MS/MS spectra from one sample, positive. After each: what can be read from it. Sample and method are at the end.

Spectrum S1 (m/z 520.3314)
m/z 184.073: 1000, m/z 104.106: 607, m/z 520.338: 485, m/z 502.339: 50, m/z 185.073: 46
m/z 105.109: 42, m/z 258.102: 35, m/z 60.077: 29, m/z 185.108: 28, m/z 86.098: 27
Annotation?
A weak lead: LPC 18:2, C26H50NO7P, [M+H]+. RT = 924 s.
Peak assignments: 520.338 C26H51NO7P+ (precursor); 184.073 C5H15NO4P+; 104.106 C5H14NO+

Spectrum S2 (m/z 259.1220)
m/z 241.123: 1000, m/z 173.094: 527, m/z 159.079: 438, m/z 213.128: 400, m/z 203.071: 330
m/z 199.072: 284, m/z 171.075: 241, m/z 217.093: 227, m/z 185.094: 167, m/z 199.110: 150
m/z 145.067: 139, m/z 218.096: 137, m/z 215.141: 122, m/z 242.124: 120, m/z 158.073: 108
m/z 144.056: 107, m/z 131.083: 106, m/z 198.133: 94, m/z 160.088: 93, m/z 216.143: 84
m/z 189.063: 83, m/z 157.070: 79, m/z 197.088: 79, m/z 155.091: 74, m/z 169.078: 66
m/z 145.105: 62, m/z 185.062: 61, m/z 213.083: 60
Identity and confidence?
Reads as calcium adduct ion (CaC12H22NONa+). RT = 934 s

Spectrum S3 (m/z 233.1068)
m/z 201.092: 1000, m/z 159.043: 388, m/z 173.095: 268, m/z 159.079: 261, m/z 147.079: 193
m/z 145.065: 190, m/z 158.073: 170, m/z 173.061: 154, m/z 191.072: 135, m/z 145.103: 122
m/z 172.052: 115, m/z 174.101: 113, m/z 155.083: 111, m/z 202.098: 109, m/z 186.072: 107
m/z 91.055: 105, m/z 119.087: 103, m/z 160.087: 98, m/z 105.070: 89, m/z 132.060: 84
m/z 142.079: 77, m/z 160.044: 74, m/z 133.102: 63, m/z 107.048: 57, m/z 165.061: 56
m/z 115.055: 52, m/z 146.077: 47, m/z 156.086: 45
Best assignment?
Reads as calcium adduct ion (CaC9H21O4+). RT = 902 s

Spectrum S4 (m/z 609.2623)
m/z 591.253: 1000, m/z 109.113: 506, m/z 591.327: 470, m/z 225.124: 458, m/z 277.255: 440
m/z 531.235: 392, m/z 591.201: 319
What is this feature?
Best ion formula, uncertain: C32H42NaO10+. This scan alone may not settle the call. RT = 1204 s.
Peak assignments: 591.253 C32H40NaO9+ loss of H2O; 277.255 C19H33O+; 225.124 C14H18NaO+

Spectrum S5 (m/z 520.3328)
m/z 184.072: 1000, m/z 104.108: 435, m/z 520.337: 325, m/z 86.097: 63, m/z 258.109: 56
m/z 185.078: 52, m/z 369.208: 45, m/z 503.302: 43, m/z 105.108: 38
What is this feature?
A weak lead: LPC 18:2, C26H50NO7P, [M+H]+. RT = 922 s.
Peak assignments: 520.337 C26H51NO7P+ (precursor); 258.109 C8H21NO6P+; 184.072 C5H15NO4P+; 104.108 C5H14NO+; 86.097 C5H12N+

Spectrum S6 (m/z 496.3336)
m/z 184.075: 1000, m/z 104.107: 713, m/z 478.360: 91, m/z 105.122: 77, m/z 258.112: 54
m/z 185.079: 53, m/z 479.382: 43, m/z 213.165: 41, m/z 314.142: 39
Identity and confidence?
Best ion formula, uncertain: C24H51NO7P+. RT = 966 s.
Peak assignments: 213.165 C16H21+; 104.107 C5H14NO+

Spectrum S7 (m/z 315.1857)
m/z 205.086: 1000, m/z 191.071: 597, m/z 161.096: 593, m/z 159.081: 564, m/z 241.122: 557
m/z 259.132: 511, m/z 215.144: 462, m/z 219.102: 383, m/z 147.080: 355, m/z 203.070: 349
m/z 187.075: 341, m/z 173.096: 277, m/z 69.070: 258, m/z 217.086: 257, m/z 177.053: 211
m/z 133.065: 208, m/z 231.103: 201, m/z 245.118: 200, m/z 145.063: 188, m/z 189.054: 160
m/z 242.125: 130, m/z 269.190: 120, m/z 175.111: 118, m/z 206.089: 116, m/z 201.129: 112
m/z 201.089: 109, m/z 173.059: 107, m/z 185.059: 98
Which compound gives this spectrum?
Reads as calcium adduct ion (CaC13H32O4Na+). RT = 934 s

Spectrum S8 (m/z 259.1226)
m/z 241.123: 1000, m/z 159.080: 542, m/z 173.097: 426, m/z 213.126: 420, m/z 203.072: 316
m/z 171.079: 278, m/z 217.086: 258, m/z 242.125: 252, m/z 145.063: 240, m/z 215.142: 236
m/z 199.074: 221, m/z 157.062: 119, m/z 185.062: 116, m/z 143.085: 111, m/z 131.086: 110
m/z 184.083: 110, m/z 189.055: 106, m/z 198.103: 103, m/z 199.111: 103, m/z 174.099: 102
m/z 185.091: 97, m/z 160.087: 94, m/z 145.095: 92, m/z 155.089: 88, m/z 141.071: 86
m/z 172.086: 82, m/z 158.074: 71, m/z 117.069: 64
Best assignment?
Reads as calcium adduct ion (CaC12H22NONa+). RT = 935 s

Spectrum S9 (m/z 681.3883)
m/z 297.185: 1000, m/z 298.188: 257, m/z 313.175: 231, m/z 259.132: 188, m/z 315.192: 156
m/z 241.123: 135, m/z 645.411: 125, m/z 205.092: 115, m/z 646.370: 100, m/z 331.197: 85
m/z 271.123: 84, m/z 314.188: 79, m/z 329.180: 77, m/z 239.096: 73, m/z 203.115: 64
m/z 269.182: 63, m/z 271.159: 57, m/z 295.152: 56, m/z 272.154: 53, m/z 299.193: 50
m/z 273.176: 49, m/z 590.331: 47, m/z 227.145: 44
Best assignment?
Best ion formula, uncertain: C36H57O12+. This scan alone may not settle the call. RT = 980 s.
Peak assignments: 329.180 C13H29O9+; 315.192 C20H27O3+; 297.185 C20H25O2+; 295.152 C16H23O5+; 259.132 C16H19O3+; 241.123 C16H17O2+; 227.145 C16H19O+

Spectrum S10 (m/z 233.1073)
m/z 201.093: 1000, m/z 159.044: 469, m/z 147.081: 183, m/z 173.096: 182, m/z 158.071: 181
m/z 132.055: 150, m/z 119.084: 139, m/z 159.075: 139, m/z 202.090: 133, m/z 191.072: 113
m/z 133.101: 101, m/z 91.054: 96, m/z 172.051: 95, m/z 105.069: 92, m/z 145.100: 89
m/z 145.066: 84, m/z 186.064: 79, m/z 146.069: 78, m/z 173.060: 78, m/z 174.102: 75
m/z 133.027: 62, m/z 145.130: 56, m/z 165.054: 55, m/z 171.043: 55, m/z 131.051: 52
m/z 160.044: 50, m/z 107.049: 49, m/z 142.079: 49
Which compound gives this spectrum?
Reads as calcium adduct ion (CaC9H21O4+). RT = 903 s

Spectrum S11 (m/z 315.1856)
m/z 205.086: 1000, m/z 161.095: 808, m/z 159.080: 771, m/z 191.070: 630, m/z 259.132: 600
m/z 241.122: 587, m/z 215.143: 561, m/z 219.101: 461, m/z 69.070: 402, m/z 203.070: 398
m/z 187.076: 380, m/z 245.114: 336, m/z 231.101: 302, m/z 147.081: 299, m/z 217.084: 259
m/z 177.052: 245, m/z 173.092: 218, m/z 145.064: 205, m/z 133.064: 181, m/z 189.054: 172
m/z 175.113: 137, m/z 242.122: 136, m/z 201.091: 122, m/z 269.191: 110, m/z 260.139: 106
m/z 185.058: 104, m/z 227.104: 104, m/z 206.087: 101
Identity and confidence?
Reads as calcium adduct ion (CaC15H31O4+). RT = 934 s

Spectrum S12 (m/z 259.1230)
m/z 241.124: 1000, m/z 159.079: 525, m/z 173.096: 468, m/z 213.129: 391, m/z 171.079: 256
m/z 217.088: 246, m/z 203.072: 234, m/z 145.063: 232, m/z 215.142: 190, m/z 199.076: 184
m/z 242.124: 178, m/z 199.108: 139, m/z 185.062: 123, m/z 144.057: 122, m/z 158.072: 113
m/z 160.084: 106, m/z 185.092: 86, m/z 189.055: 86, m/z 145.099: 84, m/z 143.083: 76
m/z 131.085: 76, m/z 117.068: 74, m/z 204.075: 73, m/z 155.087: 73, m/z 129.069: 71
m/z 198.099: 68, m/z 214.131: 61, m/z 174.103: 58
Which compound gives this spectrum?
Reads as calcium adduct ion (CaC11H23O4+). RT = 936 s

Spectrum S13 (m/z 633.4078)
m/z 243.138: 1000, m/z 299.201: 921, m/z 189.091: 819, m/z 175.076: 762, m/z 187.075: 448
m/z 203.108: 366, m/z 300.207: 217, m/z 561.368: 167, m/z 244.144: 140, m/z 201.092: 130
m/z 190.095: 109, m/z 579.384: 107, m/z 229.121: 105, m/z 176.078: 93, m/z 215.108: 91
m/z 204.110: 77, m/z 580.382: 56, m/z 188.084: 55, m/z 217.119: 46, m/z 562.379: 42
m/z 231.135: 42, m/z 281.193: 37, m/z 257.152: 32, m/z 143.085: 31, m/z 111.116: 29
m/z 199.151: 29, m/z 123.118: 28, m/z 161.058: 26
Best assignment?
Best ion formula, uncertain: C40H57O6+. The call may need more than this one scan. RT = 910 s.
Peak assignments: 579.384 C40H51O3+ loss of 3 H2O; 561.368 C40H49O2+ loss of H8O4; 299.201 C20H27O2+; 243.138 C16H19O2+; 229.121 C15H17O2+; 215.108 C14H15O2+; 203.108 C13H15O2+; 201.092 C13H13O2+; 189.091 C12H13O2+; 187.075 C12H11O2+; 175.076 C11H11O2+

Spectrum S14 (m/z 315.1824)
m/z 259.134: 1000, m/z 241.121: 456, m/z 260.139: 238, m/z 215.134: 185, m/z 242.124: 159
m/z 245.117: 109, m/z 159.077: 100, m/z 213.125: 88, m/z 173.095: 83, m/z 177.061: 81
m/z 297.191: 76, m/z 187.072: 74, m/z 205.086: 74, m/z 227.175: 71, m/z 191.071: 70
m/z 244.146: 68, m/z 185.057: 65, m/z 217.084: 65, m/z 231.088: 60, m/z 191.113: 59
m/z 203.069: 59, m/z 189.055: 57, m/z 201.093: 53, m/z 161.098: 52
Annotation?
Reads as calcium adduct ion (CaC13H32O4Na+). RT = 962 s

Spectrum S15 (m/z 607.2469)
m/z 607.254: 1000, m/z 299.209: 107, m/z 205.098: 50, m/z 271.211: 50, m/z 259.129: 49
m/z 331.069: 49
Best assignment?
Best ion formula, uncertain: C32H40NaO10+. This scan alone may not settle the call. RT = 1146 s

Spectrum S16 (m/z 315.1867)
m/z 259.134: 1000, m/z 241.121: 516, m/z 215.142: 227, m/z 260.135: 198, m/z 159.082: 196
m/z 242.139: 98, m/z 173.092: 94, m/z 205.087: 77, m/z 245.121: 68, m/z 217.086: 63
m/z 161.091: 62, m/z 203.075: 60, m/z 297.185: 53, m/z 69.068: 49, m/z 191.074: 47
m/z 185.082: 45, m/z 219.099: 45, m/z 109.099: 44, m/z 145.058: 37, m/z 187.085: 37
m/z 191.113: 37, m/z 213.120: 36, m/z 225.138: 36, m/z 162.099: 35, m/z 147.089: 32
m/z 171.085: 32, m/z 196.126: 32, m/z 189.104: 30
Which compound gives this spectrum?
Reads as calcium adduct ion (CaC16H30NONa+). RT = 962 s

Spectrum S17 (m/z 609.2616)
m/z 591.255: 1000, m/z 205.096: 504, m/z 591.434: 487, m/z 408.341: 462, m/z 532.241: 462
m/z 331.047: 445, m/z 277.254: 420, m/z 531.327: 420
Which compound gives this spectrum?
Best ion formula, uncertain: C32H42NaO10+. This scan alone may not settle the call. RT = 1205 s.
Peak assignments: 591.255 C32H40NaO9+ loss of H2O; 331.047 C16H11O8+; 277.254 C19H33O+

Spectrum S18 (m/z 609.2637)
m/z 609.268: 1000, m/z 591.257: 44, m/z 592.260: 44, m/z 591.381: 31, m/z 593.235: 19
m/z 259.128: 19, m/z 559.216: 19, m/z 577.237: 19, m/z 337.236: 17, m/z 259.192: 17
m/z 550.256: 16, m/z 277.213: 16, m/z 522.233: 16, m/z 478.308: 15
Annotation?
Best ion formula, uncertain: C32H42NaO10+. This scan alone may not settle the call. RT = 1206 s.
Peak assignments: 609.268 C32H42NaO10+ (precursor); 593.235 C31H38NaO10+ loss of CH4; 591.257 C32H40NaO9+ loss of H2O; 577.237 C31H38NaO9+ loss of CH4O; 259.192 C14H27O4+; 259.128 C14H20NaO3+

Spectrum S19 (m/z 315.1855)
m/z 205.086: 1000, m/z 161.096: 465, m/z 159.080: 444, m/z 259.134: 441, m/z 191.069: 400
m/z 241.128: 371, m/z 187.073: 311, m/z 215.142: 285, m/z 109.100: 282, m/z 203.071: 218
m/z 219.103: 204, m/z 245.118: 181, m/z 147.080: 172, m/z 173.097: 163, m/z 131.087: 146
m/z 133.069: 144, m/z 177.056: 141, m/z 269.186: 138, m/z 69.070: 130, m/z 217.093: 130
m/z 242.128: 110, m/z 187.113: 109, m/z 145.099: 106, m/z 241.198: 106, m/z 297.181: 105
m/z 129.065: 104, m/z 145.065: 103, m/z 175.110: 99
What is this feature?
Reads as calcium adduct ion (CaC13H32O4Na+). RT = 915 s

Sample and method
Species: Eremophila denticulata
MS platform: micrOTOF-Q II
Study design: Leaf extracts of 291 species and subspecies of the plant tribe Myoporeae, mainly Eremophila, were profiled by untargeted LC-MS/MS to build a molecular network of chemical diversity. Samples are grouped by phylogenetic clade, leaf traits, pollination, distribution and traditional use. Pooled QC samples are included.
Phylogenetic clade: h14
Material: leaf extract
Setting: southwestern temperate
Data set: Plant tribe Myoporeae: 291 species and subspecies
